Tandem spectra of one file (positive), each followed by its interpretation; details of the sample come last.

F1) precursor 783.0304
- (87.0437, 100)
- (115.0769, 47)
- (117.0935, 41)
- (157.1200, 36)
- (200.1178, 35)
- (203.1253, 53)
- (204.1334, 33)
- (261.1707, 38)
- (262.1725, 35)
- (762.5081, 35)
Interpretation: By mass alone: 115.0769 C6H11O2+, 87.0437 C4H7O2+. No confident formula. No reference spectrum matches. Retention 598 s.

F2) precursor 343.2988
- (81.0368, 8)
- (115.0556, 7) = C9H7+
- (149.0091, 7)
- (183.1732, 18) = C12H23O+
- (193.9969, 7)
- (226.2184, 9) = C14H28NO+
- (240.2323, 100) = C15H30NO+
- (241.2336, 12)
- (242.2396, 8)
- (279.9128, 6)
Interpretation: Ion formula probably C19H39N2O3+. Estimated probability 0.58. Retention 317 s.

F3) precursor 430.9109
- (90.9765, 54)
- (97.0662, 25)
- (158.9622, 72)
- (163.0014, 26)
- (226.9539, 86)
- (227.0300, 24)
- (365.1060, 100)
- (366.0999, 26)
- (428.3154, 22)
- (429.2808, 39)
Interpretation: By mass alone: 97.0662 C6H9O+. No confident formula. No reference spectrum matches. Retention 724 s.

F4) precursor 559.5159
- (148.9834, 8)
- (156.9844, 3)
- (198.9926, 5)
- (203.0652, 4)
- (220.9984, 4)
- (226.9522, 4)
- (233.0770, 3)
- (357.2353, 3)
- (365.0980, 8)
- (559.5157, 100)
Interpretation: Ion formula probably C34H68N2NaO2+. This ion alone may not settle the call. Retention 765 s.

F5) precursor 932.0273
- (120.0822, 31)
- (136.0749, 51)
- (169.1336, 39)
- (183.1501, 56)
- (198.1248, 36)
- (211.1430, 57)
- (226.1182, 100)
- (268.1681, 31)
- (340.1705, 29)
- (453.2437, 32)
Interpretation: No confident formula. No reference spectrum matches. Retention 278 s.

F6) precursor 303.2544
- (95.0865, 100) = C7H11+
- (96.0906, 18)
- (109.1018, 78) = C8H13+
- (123.1197, 33)
- (137.1322, 27) = C10H17+
- (193.1927, 18)
- (211.2080, 64) = C14H27O+ loss of C3H8O3
- (229.2181, 43) = C14H29O2+ loss of C3H6O2
- (285.2413, 37) = C17H33O3+ loss of H2O
- (286.2460, 17)
Interpretation: Likely formula C17H34O4 ([M+H]+, ion C17H35O4+). Class: Glycerolipids. Estimated probability 0.95. Retention 441 s.

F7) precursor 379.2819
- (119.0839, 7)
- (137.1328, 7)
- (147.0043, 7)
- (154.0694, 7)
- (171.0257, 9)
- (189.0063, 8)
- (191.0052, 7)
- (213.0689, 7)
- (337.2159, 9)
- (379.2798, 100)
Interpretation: Composition C21H40NaO4+; not identified further. This ion alone may not settle the call. Retention 495 s.

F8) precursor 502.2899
- (120.9664, 18)
- (135.1138, 16)
- (164.0100, 12)
- (195.0028, 41) = C3H9NaO6P+
- (339.2882, 55)
- (340.2888, 29)
- (379.2765, 15)
- (459.2474, 100) = C21H41NaO7P+ loss of C2H5N
- (460.2541, 70)
- (502.2898, 28) = C23H46NNaO7P+ (precursor)
Interpretation: Probably LPE 18:1, C23H46NO7P, as [M+Na]+. Estimated probability 0.76. Retention 401 s.

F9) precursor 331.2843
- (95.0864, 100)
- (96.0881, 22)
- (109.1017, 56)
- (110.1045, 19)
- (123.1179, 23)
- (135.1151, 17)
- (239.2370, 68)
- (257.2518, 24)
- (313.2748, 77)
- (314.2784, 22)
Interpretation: A weak lead: MG 16:0, C19H38O4, [M+H]+. Some main peaks are unassigned, so the spectrum may be mixed. Retention 479 s.

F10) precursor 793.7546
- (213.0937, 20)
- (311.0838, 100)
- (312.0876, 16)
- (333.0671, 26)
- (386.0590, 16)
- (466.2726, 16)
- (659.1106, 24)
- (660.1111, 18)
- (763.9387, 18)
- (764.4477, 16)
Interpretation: No confident formula. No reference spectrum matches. Retention 248 s.

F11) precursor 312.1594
- (112.0793, 14)
- (131.0513, 19)
- (141.0697, 100) = C11H9+
- (164.1053, 14)
- (169.0648, 96) = C12H9O+
- (170.0671, 22)
- (197.0606, 31) = C13H9O2+
- (199.0739, 17) = C13H11O2+
- (227.0686, 35) = C14H11O3+ loss of C5H11N
- (293.2096, 31)
Interpretation: [M+H]+ of C19H21NO3; best candidate, uncertain: Piperettine, O=C(C=CC=CC=Cc1ccc2c(c1)OCO2)N1CCCCC1. Class: Benzodioxoles. Estimated probability 0.67. Retention 375 s.
Ranked candidates for C19H21NO3 [M+H]+: 67% Piperettine, O=C(C=CC=CC=Cc1ccc2c(c1)OCO2)N1CCCCC1 | 33% something else

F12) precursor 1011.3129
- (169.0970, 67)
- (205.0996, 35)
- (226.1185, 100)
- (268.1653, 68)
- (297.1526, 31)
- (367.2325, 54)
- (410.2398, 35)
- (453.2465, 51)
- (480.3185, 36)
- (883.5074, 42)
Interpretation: No confident formula. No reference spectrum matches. Retention 262 s.

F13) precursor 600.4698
- (133.0864, 17) = C6H13O3+
- (134.0895, 7)
- (201.0002, 8)
- (235.0237, 7)
- (245.0726, 8)
- (301.1401, 100)
- (302.1509, 10)
- (319.2982, 8) = C22H39O+
- (415.2486, 11)
- (463.1284, 8)
Interpretation: Composition C30H66NO10+; not identified further. This scan alone may not settle the call. Estimated probability 0.95. Retention 435 s.

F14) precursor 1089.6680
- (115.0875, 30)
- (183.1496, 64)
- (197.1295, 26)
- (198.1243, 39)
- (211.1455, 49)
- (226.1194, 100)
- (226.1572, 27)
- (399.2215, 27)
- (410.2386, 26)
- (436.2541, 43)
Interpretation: By mass alone: 115.0875 C5H11N2O+. No confident formula. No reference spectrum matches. Retention 299 s.

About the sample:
Organism or sample type: Homo sapiens
Instrument: maXis
This injection: material: breast milk; method: RPLC positive mode, maXis impact HD
Data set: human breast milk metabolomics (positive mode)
